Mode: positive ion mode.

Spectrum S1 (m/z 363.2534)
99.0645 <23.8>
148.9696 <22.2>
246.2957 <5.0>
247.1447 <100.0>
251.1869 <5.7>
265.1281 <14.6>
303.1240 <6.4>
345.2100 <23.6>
The ion is C22H35O4+. A better scan would help confirm this. Much of the strong signal is not assigned to this ion. Observed at 26.4 min.

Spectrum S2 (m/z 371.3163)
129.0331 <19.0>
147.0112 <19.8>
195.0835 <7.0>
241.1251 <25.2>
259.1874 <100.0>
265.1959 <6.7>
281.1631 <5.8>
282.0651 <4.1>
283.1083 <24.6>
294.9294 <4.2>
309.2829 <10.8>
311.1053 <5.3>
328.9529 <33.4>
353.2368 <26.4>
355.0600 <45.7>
Best ion formula, uncertain: C22H43O4+. Much of the strong signal is not assigned to this ion. Observed at 26.1 min.

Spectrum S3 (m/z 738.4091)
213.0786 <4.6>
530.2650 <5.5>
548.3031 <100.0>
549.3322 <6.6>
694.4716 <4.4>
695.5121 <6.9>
Formula candidates: C35H64NO13S+ 0.23. Observed at 26.3 min.

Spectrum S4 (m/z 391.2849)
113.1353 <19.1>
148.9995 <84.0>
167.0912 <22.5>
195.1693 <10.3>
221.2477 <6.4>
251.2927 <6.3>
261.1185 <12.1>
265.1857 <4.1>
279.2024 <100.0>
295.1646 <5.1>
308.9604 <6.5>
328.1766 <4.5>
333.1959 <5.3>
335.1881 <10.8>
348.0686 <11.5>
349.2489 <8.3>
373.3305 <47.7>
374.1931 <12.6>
Best ion formula, uncertain: C24H39O4+. A better scan would help confirm this. Much of the strong signal is not assigned to this ion. Observed at 25.6 min.

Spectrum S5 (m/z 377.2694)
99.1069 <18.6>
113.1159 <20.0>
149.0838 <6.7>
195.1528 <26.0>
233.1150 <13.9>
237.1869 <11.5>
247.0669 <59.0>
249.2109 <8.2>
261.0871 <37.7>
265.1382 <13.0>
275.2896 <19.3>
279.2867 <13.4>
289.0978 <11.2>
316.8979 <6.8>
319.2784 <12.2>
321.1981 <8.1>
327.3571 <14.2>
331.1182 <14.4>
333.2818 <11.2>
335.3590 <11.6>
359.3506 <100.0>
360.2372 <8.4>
Best ion formula, uncertain: C23H37O4+. A better scan would help confirm this. Much of the strong signal is not assigned to this ion. Observed at 26.6 min.

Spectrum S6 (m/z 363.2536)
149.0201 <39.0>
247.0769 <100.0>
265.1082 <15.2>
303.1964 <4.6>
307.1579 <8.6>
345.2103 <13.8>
Best ion formula, uncertain: C22H35O4+. A better scan would help confirm this. Much of the strong signal is not assigned to this ion. Observed at 25.3 min.

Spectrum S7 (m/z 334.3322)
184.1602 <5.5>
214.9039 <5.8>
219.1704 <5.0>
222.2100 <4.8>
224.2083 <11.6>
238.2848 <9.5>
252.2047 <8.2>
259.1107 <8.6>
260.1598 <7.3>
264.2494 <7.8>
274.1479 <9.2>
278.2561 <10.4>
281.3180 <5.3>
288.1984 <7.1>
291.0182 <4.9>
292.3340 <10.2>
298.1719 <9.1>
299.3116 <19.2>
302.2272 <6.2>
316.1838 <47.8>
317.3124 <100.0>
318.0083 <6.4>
Best ion formula, uncertain: C19H44NO3+. A better scan would help confirm this. Much of the strong signal is not assigned to this ion. Observed at 26.6 min.

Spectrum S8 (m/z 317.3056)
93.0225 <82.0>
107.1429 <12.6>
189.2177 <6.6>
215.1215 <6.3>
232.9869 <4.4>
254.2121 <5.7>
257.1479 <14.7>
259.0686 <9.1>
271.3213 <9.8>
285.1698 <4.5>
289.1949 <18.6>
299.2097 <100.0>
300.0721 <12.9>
Best ion formula, uncertain: C19H41O3+. Much of the strong signal is not assigned to this ion. Observed at 26.4 min.

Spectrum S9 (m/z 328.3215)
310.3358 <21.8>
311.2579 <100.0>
The ion is C20H42NO2+. Much of the strong signal is not assigned to this ion. Observed at 26.2 min.

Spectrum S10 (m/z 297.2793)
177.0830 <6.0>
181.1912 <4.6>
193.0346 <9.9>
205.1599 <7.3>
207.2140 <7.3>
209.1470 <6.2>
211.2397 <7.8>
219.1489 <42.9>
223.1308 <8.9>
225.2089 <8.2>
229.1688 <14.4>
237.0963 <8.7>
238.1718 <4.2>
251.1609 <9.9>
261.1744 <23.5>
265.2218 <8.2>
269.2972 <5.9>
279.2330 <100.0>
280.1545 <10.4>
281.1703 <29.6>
The ion is C19H37O2+. A better scan would help confirm this. Much of the strong signal is not assigned to this ion. Observed at 25.7 min.

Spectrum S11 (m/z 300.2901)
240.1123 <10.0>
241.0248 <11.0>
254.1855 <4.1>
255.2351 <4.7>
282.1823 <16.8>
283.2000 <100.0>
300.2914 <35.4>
The ion is C18H38NO2+. Observed at 26.1 min.

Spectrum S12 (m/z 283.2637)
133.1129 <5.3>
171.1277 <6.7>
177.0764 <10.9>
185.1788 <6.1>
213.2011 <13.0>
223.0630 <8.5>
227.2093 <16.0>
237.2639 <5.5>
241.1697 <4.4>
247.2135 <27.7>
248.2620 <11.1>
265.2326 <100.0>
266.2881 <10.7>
Best ion formula, uncertain: C18H35O2+. Much of the strong signal is not assigned to this ion. Observed at 26.2 min.

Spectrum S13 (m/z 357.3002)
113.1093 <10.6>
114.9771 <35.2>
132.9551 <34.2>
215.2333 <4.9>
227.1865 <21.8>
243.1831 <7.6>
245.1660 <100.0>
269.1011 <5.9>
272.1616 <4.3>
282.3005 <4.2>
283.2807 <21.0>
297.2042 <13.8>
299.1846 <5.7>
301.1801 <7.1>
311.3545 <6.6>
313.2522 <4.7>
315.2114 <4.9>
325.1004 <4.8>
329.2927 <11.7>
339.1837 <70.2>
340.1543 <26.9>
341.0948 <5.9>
The ion is C21H41O4+. A better scan would help confirm this. Much of the strong signal is not assigned to this ion. Observed at 25.9 min.

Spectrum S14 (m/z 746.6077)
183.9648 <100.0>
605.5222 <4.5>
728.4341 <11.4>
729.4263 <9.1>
Best ion formula, uncertain: C42H85NO7P+. A better scan would help confirm this. Estimated probability 0.78. Observed at 25.7 min.
Annotated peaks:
183.9648 = C2H3NO7P+

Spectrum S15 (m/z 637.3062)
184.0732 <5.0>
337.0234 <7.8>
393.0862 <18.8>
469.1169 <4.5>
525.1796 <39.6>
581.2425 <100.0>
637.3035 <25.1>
[M+H]+ of C33H50O8P2; best candidate, uncertain: CC(C)(C)c1ccc(OP2(=O)OCC3(CO2)COP(=O)(Oc2ccc(C(C)(C)C)cc2C(C)(C)C)OC3)c(C(C)(C)C)c1. A better scan would help confirm this. Estimated probability 0.60. Observed at 26.5 min.
Annotated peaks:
637.3035 = precursor
581.2425 = C29H43O8P2+ (C4H8 lost)
525.1796 = C25H35O8P2+
469.1169 = C21H27O8P2+
393.0862 = C15H23O8P2+
337.0234 = C11H15O8P2+
Structure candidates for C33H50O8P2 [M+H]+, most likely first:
CC(C)(C)c1ccc(OP2(=O)OCC3(CO2)COP(=O)(Oc2ccc(C(C)(C)C)cc2C(C)(C)C)OC3)c(C(C)(C)C)c1 (0.60)
other (0.40)

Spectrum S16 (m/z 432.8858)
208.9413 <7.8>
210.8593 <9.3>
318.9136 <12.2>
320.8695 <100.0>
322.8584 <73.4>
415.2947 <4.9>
Likely inorganic or metal-containing ion. A better scan would help confirm this. Estimated probability 0.78. Observed at 26.0 min.

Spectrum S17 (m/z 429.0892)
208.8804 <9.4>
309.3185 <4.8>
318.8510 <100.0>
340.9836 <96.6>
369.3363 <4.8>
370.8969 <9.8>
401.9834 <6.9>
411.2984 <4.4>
Likely inorganic or metal-containing ion. Estimated probability 0.65. Observed at 26.9 min.

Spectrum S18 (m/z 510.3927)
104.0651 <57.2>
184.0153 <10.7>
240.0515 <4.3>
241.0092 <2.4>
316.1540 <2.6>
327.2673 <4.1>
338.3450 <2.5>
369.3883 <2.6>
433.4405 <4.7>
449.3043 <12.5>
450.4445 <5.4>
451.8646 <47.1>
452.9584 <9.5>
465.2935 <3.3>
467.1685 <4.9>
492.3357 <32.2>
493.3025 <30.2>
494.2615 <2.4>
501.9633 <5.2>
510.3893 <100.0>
The ion is C26H57NO6P+. A better scan would help confirm this. Much of the strong signal is not assigned to this ion. Observed at 25.7 min.

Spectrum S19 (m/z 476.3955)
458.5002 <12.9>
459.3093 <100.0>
Best ion formula, uncertain: C26H54NO6+. A better scan would help confirm this. Much of the strong signal is not assigned to this ion. Observed at 24.9 min.

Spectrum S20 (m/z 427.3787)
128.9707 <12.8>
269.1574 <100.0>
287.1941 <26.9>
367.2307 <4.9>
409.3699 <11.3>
Best ion formula, uncertain: C26H51O4+. Much of the strong signal is not assigned to this ion. Observed at 26.1 min.

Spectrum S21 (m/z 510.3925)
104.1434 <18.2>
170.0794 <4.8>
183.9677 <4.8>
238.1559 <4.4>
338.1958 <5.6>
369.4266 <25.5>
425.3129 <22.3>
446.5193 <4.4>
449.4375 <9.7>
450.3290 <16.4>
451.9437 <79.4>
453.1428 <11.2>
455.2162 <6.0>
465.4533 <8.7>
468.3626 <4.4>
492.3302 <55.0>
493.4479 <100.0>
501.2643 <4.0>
Best ion formula, uncertain: C26H57NO6P+. Much of the strong signal is not assigned to this ion. Observed at 26.9 min.

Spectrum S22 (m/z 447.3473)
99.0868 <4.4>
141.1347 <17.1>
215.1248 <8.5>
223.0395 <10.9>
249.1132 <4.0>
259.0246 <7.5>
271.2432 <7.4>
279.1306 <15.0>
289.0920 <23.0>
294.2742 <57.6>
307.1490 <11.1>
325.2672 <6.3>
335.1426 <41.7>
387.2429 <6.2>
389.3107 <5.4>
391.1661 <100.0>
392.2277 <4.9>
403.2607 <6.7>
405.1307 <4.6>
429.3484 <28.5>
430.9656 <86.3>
Best ion formula, uncertain: C28H47O4+. Observed at 25.0 min.

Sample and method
Organism or sample type: Homo sapiens
Mass spectrometer: LTQ Orbitrap Velos
Study design: Human Calu-3 lung cells were infected with pandemic H1N1 influenza virus (Cal04) or mock-infected, and lipids were profiled over a time course. Five biological replicates per condition and time point were collected.
Method: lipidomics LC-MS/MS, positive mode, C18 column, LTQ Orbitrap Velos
Time: 0 h
Treatment: mock infection
Extract: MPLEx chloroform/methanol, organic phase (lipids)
Material: cultured lung cells, lipid extract
Strain: Calu-3
Data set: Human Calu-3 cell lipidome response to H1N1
Keywords: omics, lipidomics, H7N9
